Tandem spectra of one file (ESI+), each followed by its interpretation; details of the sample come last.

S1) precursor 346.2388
Strong [above 50% of base peak]: [132.0805 [C9H10N+] 178.0884 244.1351 [C15H18NO2+ (C6H14O lost)]]
Medium [15-50%]: [93.0717 103.0545 [C8H7+] 107.0846 109.1028 [C8H13+] 120.0813 [C8H10N+] 130.0669 135.1189 155.1446 [C10H19O+ (C11H13NO2 lost)] 173.0236 198.1289 [C14H16N+ (C7H16O3 lost)] 201.0206 203.0347 215.0185 232.1344 [C14H18NO2+ (C7H14O lost)] 245.1350 269.0862 300.1969 [C19H26NO2+ (C2H6O lost)] 332.0534]
Weak [below 15%]: [91.0570 105.0695 [C8H9+] 157.0284 202.0236 227.0648 254.1930 [C18H24N+ (C3H8O3 lost)] 301.2009]
ID: Tentative composition C21H32NO3+. Estimated probability 0.86. Retention time: 296 s.

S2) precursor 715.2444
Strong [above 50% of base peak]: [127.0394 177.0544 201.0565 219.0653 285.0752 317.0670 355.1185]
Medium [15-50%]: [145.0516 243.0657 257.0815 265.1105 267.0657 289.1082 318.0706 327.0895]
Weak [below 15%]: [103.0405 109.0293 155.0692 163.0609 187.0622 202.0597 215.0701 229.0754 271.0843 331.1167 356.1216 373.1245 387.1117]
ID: Small ions: 109.0293 C6H5O2+, 103.0405 C4H7O3+. Retention time: 302 s.

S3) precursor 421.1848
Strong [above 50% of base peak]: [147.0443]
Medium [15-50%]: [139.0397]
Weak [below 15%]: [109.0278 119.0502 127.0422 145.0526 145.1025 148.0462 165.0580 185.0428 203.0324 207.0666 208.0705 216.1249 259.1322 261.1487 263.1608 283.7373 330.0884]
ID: Unassigned. Retention time: 304 s.

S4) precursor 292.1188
Strong [above 50% of base peak]: [217.0138 232.0373 [C12H8O5+•] 247.0601 [C13H11O5+ (C2H7N lost)]]
Weak [below 15%]: [173.0255 175.0420 189.0188 201.0190 216.0426 218.0168 226.0047 231.0312 233.0406 234.0417 235.0244 240.0178 245.0108 246.0521 248.0639 249.0636 254.0139 263.0210 269.0200 270.0149 279.9964 282.0049 289.0056]
ID: Tentative composition C15H18NO5+. Estimated probability 0.70. Retention time: 313 s.
Possible structures for C15H14O5 [M+NH4]+ (probability): 4-ethoxy-9-methoxy-7-methylfuro[3,2-g]chromen-5-one, CCOc1c2ccoc2c(OC)c2oc(C)cc(=O)c12: 8% | 5,8-Diethoxypsoralen, CCOc1c2ccoc2c(OCC)c2oc(=O)ccc12: 6% | 9-ethoxy-4-methoxy-7-methylfuro[3,2-g]chromen-5-one, CCOc1c2occc2c(OC)c2c(=O)cc(C)oc12: 4% | not listed: 82%

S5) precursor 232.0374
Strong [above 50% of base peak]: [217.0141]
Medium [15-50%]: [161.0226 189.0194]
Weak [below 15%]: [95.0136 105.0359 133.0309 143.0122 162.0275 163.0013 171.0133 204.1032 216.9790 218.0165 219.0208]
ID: Candidate ion formulas, none certain: C8H11NO5P+, score 0.54. The first would be C8H10NO5P as [M+H]+. Small ions: 95.0136 C5H3O2+. Retention time: 316 s.

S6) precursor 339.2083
Strong [above 50% of base peak]: [228.1029 [C14H14NO2+ (C7H13N lost)] 322.1811 [C21H24NO2+ (NH3 lost)]]
Medium [15-50%]: [186.0926 [C12H12NO+ (C9H15NO lost)] 201.0185 229.1076 323.1862]
Weak [below 15%]: [135.1199 144.0826 146.0609 [C9H8NO+ (C12H19NO lost)] 156.0793 158.0967 [C11H12N+ (C10H15NO2 lost)] 172.0761 [C11H10NO+ (C10H17NO lost)] 173.0238 183.1054 184.1138 [C13H14N+ (C8H13NO2 lost)] 185.0262 188.0737 199.0385 199.0748 200.0747 203.0327 215.0323 264.1748 [C19H22N+ (C2H5NO2 lost)] 269.0823 324.1954]
ID: Likely formula C21H26N2O2 ([M+H]+, ion C21H27N2O2+). Estimated probability 0.82. Retention time: 322 s.

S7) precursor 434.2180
Strong [above 50% of base peak]: [178.0872 [C10H12NO2+]]
Medium [15-50%]: [272.1657 [C17H22NO2+ (C6H10O5 lost)]]
Weak [below 15%]: [135.1197 150.0581 160.0733 160.1127 179.0894 254.1530 272.1254 273.1674 300.1617]
ID: Tentative composition C23H32NO7+. Estimated probability 0.59. Retention time: 324 s.

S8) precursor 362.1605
Strong [above 50% of base peak]: [231.0298 [C12H7O5+ (C7H17NO lost)]]
Medium [15-50%]: [345.0673]
Weak [below 15%]: [175.0378 193.0499 [C10H9O4+ (C9H15NO2 lost)] 194.0555 203.0380 217.0507 232.0361 233.0448 [C12H9O5+ (C7H15NO lost)] 257.0844 299.0903 315.0524 316.0530 317.0641 331.0521 346.0647 347.0755]
ID: Tentative composition C19H24NO6+. Estimated probability 0.76. Retention time: 324 s.

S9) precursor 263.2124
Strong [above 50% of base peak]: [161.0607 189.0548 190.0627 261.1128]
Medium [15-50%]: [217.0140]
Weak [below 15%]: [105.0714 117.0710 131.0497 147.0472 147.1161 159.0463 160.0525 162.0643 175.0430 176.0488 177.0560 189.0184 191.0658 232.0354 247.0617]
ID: Small ions: 117.0710 C9H9+, 105.0714 C8H9+. Retention time: 325 s.

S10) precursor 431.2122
Strong [above 50% of base peak]: [242.1552 [C16H20NO+ (C6H11N3O2S lost)] 244.1702 [C16H22NO+ (C6H9N3O2S lost)] 245.1770 [C14H21N4+ (C8H10O3S lost)]]
Medium [15-50%]: [260.1646 276.1600 [C16H22NO3+ (C6H9N3S lost)] 357.1378 [C18H21N4O2S+ (C4H10O lost)] 431.2119 [C22H31N4O3S+ (precursor)]]
Weak [below 15%]: [124.0880 [C6H10N3+] 144.0814 [C10H10N+] 172.1135 186.1293 204.0440 212.1442 [C15H18N+] 226.1590 [C16H20N+] 227.1650 [C13H23O3+] 228.1746 [C16H22N+] 230.1568 243.1575 246.1817 261.1696 262.1843 278.1542 293.1776 [C18H21N4+ (C4H10O3S lost)] 308.1347 [C16H22NO3S+ (C6H9N3 lost)] 349.2412 358.1435 413.1978 414.2041]
ID: Likely formula C22H30N4O3S ([M+H]+, ion C22H31N4O3S+). Estimated probability 0.83. Retention time: 335 s.

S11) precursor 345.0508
Strong [above 50% of base peak]: [309.0737 [C16H14NaO5+ (HCl lost)]]
Medium [15-50%]: [203.0344 [C11H7O4+ (C5H8ClNaO lost)]]
Weak [below 15%]: [98.9755 147.0446 148.0525 173.0252 174.0261 175.0410 185.0225 186.0273 187.0251 201.0159 [C9H6NaO4+ (C7H9ClO lost)] 202.0239 204.0400 205.0426 215.0336 216.0401 224.0088 225.0166 [C11H6NaO4+ (C5H9ClO lost)] 226.0208 228.0735 242.0215 269.0780 270.0865 310.0787 311.0793 332.0530]
ID: Tentatively CC(C)(Cl)C(O)COc1c2occc2cc2ccc(=O)oc12 (C16H15ClO5, [M+Na]+). Class: Coumarins and derivatives. Another ion of the same compound would help confirm this. Estimated probability 0.52. Retention time: 337 s.

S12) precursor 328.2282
Strong [above 50% of base peak]: [132.0819 [C9H10N+ (C12H20O2 lost)]]
Medium [15-50%]: [93.0702 [C7H9+] 120.0821 [C8H10N+] 134.0980 [C9H12N+ (C12H18O2 lost)] 178.1227 [C11H16NO+ (C10H14O lost)] 198.1283 [C14H16N+ (C7H14O2 lost)] 203.0354 206.1198 [C12H16NO2+ (C9H14 lost)] 316.0587]
Weak [below 15%]: [107.0493 [C7H7O+] 107.0888 109.1036 130.0677 133.0863 135.1179 [C10H15+ (C11H15NO2 lost)] 148.0472 194.1205 204.0441 207.1196 254.1902 [C18H24N+ (C3H6O2 lost)] 272.1642 [C17H22NO2+ (C4H8 lost)] 273.1671 285.0386 328.2311 [C21H30NO2+ (precursor)]]
ID: Tentative composition C21H30NO2+. Estimated probability 0.90. Retention time: 350 s.

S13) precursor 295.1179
Strong [above 50% of base peak]: [207.0656 [C11H11O4+ (C4H8O2 lost)]]
Medium [15-50%]: [147.0440 [C9H7O2+ (C6H12O4 lost)]]
Weak [below 15%]: [121.0643 134.0392 148.0495 151.0741 162.0312 164.0448 177.0186 177.0547 [C10H9O3+ (C5H10O3 lost)] 178.0591 191.0381 192.0428 [C10H8O4+•] 193.0475 202.0266 206.0565 208.0699 217.0490 221.0831]
ID: Tentative composition C15H19O6+. Estimated probability 0.76. Retention time: 350 s.
Possible structures for C15H18O6 [M+H]+ (probability): COc1c(C)c2c(c(O)c1CCC(C)C(=O)O)C(=O)OC2: 10% | not listed: 90%

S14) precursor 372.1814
Strong [above 50% of base peak]: [203.0343 [C11H7O4+ (C10H19NO lost)]]
Weak [below 15%]: [94.0295 107.0865 [C8H11+] 133.1028 [C10H13+] 135.1172 [C10H15+] 147.0438 [C9H7O2+] 164.0352 [C8H6NO3+] 204.0373 222.0752 238.0708 [C11H12NO5+ (C10H14 lost)] 330.1329]
ID: Tentatively Notopterol, CC(C)=CC(O)CC(C)=CCOc1c2ccoc2cc2oc(=O)ccc12 (C21H22O5, [M+NH4]+). Estimated probability 0.58. Retention time: 369 s.
Possible structures for C21H22O5 [M+NH4]+ (probability): Notopterol, CC(C)=CC(O)CC(C)=CCOc1c2ccoc2cc2oc(=O)ccc12: 58% | Lansiumarin C, C=C(C)C(O)CCC(C)=CCOc1c2occc2cc2ccc(=O)oc12: 10% | CC(=CCOc1c2ccoc2cc2oc(=O)ccc12)CC=CC(C)(C)O: 6% | CC(=CCOc1c2occc2cc2ccc(=O)oc12)CC=CC(C)(C)O: 6% | CC(=CCOc1c2occc2cc2ccc(=O)oc12)CCC1OC1(C)C: 3% | not listed: 17%

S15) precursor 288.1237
Strong [above 50% of base peak]: [203.0347 [C11H7O4+ (C5H11N lost)]]
Medium [15-50%]: [147.0446 [C9H7O2+ (C7H11NO2 lost)]]
Weak [below 15%]: [131.0501 135.0442 148.0488 157.0318 159.0451 175.0403 [C10H7O3+ (C6H11NO lost)] 176.0453 185.0239 201.0532 202.0267 204.0365 215.0359]
ID: Tentatively Imperatorin, CC(C)=CCOc1c2occc2cc2ccc(=O)oc12 (C16H14O4, [M+NH4]+). Class: Coumarins and derivatives. Estimated probability 0.63. Retention time: 378 s.
Possible structures for C16H14O4 [M+NH4]+ (probability): Imperatorin, CC(C)=CCOc1c2occc2cc2ccc(=O)oc12: 63% | 9-(2-methylbut-3-en-2-yloxy)furo[3,2-g]chromen-7-one, C=CC(C)(C)Oc1c2occc2cc2ccc(=O)oc12: 11% | isoimperatorin, CC(C)=CCOc1c2ccoc2cc2oc(=O)ccc12: 7% | Lanatin, CC(C)=CCOc1cc2occc2c2oc(=O)ccc12: 6% | not listed: 13%

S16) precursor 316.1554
Strong [above 50% of base peak]: [139.0030 157.0142]
Medium [15-50%]: [133.1018 [C10H13+ (C8H9NO4 lost)] 135.1175 [C10H15+ (C8H7NO4 lost)] 181.0509 [C9H9O4+ (C9H13N lost)] 185.0449 203.0353 [C11H7O4+ (C7H15N lost)]]
Weak [below 15%]: [105.0703 [C8H9+] 119.0865 147.1155 149.0620 158.0164 199.0608]
ID: Tentative composition C18H22NO4+. Estimated probability 0.76. Retention time: 380 s.

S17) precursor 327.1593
Strong [above 50% of base peak]: [193.0506 [C10H9O4+ (C10H14 lost)]]
Medium [15-50%]: [137.0591]
Weak [below 15%]: [149.0598 [C9H9O2+ (C11H14O2 lost)] 194.0551 195.0561]
ID: Tentative composition C20H23O4+. Estimated probability 0.74. Retention time: 380 s.
Possible structures (probability): C=C(C)C=CCC(C)=CCOc1cc2oc(=O)ccc2cc1OC as [M+H]+ (in silico): 10% | COc1cc2ccc(=O)oc2cc1OCC=C(C)CCC=C(C)CO as [M+H-H2O]+: 6% | C=C(C)C(O)CCC(C)=CCOc1cc(OC)c2ccc(=O)oc2c1 as [M+H-H2O]+: 5% | COc1cc(OCC=C(C)CC(O)C=C(C)C)cc2oc(=O)ccc12 as [M+H-H2O]+: 5% | not listed: 74%

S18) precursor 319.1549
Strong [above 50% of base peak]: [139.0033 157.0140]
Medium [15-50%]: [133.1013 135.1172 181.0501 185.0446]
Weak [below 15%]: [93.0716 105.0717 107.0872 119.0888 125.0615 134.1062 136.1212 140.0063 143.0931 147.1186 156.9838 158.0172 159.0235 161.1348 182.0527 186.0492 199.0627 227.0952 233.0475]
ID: Small ions: 135.1172 C10H15+, 133.1013 C10H13+. Retention time: 381 s.

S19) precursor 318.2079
Strong [above 50% of base peak]: [198.0925 216.1037 [C13H14NO2+ (C6H14O lost)] 254.1545 [C17H20NO+ (C2H8O2 lost)]]
Medium [15-50%]: [272.1636]
Weak [below 15%]: [160.0728 172.0721 183.0694 190.0848 199.0959 212.1467 217.1068 224.1048 226.1233 227.1254 238.1154 255.1568 256.1590 273.1699]
ID: Ion formula C19H28NO3+; adduct and structure open. Estimated probability 0.97. Retention time: 428 s.

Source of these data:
Source given for the study: food metagenome
Mass spectrometer: maXis
Extract: ethanol-water (19:1)
Material: Lime_raw
Method: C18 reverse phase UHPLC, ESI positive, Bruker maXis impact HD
Setting: solid material, frozen
Food category: food_source_plant
Title: GFOP - Food - Beverage - Data set 1
